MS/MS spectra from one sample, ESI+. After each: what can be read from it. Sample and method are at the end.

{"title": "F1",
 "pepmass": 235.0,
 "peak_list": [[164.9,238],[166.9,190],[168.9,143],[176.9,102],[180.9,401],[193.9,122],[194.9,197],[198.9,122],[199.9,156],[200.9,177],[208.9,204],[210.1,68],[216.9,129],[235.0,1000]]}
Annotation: Reads as inorganic or metal-containing ion. Observed at 64 s.

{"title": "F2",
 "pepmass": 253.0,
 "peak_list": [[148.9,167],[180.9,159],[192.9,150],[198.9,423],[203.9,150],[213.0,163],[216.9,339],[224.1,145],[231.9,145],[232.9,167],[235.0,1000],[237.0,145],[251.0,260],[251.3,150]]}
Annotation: Reads as inorganic or metal-containing ion. Observed at 73 s.

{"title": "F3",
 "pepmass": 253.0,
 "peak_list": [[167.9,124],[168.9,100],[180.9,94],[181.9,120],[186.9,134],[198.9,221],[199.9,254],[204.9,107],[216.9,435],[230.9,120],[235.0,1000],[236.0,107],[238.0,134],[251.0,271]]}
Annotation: Reads as inorganic or metal-containing ion. Observed at 74 s.

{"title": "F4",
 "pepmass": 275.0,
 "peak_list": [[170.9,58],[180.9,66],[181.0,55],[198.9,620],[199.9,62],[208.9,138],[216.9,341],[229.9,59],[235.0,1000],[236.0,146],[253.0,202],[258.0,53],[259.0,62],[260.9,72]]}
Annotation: Reads as inorganic or metal-containing ion. Observed at 76 s.

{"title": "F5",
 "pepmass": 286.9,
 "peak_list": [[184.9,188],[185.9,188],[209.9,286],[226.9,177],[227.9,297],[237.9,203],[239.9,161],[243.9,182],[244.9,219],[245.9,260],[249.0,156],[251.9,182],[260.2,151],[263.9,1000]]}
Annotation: Reads as inorganic or metal-containing ion. Observed at 81 s.

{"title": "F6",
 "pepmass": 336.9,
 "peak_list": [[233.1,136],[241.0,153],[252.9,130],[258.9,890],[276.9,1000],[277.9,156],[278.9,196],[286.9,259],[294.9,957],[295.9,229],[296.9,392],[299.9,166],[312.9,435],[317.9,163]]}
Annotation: Reads as inorganic or metal-containing ion. Observed at 82 s.

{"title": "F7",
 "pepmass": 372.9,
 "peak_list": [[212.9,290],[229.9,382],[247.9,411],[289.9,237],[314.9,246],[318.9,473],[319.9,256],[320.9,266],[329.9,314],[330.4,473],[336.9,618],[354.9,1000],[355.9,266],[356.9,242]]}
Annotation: Reads as inorganic or metal-containing ion. Observed at 83 s.

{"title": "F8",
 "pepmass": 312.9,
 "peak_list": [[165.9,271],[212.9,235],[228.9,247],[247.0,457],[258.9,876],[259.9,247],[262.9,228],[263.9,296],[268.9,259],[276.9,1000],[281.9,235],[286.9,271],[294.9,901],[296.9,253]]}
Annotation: Reads as inorganic or metal-containing ion. Observed at 93 s.

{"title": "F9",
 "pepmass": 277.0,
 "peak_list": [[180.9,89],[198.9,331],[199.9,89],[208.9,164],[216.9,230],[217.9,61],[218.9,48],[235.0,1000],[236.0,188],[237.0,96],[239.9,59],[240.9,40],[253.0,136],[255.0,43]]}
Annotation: Reads as inorganic or metal-containing ion. Observed at 101 s.

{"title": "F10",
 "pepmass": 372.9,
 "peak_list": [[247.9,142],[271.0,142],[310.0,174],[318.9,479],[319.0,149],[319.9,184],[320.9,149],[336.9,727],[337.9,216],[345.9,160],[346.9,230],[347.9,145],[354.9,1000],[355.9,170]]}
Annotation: Reads as inorganic or metal-containing ion. Observed at 111 s.

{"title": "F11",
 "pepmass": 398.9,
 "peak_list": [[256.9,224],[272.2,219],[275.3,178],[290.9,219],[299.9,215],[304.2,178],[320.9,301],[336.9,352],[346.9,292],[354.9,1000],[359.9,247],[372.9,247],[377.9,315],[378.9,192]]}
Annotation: Reads as inorganic or metal-containing ion. Observed at 115 s.

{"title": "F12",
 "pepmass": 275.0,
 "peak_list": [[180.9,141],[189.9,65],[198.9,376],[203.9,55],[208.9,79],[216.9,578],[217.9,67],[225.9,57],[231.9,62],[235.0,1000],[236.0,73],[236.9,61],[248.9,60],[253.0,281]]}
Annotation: Reads as inorganic or metal-containing ion. Observed at 116 s.

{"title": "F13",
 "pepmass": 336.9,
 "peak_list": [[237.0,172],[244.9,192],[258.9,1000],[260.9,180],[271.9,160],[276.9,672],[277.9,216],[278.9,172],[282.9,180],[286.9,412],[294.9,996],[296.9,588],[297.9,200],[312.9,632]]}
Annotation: Reads as inorganic or metal-containing ion. Observed at 123 s.

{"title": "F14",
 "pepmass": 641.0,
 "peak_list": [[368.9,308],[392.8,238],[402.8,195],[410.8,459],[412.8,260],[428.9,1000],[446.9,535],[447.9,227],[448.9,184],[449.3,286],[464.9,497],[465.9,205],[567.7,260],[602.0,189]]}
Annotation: Reads as inorganic or metal-containing ion. Observed at 142 s.

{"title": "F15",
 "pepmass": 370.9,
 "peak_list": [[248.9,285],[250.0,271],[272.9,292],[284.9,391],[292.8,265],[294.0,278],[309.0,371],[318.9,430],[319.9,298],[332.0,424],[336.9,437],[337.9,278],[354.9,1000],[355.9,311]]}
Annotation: Reads as inorganic or metal-containing ion. Observed at 144 s.

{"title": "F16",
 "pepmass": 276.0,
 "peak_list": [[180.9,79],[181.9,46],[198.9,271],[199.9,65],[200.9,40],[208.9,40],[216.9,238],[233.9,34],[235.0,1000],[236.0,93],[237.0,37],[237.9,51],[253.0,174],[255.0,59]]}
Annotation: Reads as inorganic or metal-containing ion. Observed at 149 s.

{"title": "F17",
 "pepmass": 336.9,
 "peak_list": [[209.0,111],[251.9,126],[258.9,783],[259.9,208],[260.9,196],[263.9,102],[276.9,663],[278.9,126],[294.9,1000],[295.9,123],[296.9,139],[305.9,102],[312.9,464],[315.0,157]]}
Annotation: Reads as inorganic or metal-containing ion. Observed at 150 s.

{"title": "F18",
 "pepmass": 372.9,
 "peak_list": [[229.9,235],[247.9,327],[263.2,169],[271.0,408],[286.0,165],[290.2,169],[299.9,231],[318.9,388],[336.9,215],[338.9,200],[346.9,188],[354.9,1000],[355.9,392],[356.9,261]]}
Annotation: Reads as inorganic or metal-containing ion. Observed at 150 s.

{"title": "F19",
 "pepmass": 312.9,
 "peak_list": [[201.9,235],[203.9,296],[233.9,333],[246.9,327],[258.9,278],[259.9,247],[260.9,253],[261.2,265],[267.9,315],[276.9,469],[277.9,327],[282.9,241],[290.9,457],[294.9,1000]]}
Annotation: Reads as inorganic or metal-containing ion. Observed at 165 s.

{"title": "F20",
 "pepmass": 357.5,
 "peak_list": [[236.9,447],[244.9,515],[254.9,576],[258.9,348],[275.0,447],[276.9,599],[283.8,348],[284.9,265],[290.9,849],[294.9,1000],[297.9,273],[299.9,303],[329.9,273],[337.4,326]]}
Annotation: Reads as inorganic or metal-containing ion. Observed at 170 s.

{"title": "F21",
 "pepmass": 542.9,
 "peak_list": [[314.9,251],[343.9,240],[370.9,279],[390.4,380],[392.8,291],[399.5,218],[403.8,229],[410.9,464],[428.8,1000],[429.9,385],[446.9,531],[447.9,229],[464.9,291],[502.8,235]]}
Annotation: Reads as inorganic or metal-containing ion. Observed at 177 s.

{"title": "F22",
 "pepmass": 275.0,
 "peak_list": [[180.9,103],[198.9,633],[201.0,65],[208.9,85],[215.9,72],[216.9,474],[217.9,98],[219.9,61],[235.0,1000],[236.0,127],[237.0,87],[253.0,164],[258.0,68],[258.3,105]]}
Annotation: Reads as inorganic or metal-containing ion. Observed at 197 s.

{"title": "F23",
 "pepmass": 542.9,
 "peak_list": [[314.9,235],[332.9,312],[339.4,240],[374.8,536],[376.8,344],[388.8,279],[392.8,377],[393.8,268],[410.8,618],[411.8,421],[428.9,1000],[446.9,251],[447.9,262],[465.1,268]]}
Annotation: Reads as inorganic or metal-containing ion. Observed at 198 s.

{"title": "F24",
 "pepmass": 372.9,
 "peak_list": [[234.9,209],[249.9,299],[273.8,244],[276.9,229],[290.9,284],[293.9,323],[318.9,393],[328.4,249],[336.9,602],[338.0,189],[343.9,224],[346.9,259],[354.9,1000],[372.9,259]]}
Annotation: Reads as inorganic or metal-containing ion. Observed at 201 s.

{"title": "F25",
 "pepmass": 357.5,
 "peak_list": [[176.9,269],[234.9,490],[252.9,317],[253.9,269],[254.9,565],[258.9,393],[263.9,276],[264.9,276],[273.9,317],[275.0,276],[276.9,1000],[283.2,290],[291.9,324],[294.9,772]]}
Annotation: Reads as inorganic or metal-containing ion. Observed at 204 s.

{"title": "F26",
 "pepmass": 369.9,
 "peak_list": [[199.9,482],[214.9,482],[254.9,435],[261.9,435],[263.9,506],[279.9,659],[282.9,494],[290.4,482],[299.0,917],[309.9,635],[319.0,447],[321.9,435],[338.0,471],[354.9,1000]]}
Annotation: Reads as inorganic or metal-containing ion. Observed at 206 s.

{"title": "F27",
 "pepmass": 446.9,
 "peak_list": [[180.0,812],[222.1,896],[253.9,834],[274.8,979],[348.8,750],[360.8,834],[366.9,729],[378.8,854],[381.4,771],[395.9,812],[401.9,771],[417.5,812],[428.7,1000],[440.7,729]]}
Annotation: Reads as inorganic or metal-containing ion. Observed at 214 s.

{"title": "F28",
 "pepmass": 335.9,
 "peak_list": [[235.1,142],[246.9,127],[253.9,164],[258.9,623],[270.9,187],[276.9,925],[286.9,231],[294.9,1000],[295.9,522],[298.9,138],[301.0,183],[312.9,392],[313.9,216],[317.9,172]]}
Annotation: Reads as inorganic or metal-containing ion. Observed at 218 s.

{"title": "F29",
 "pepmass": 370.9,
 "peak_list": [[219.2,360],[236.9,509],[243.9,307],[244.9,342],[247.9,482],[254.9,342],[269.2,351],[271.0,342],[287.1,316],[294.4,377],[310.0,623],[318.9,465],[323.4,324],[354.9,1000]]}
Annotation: Reads as inorganic or metal-containing ion. Observed at 221 s.

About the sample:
Organism: Cyanobacteria
Mass spectrometer: microTOF LC
Preparation in this study: Crude extracts and 75% and 100% MeOH fractions after C8 chromatography; analysed by LC-MS on a microTOF LC instrument.
Material: culture extract
Setting: freshwater
Method: microTOF LC
Title: Freshwater Cyanobacteria Crudes and Fractions University of Hawaii at Manoa
Keywords: Freshwater Cyanobacteria
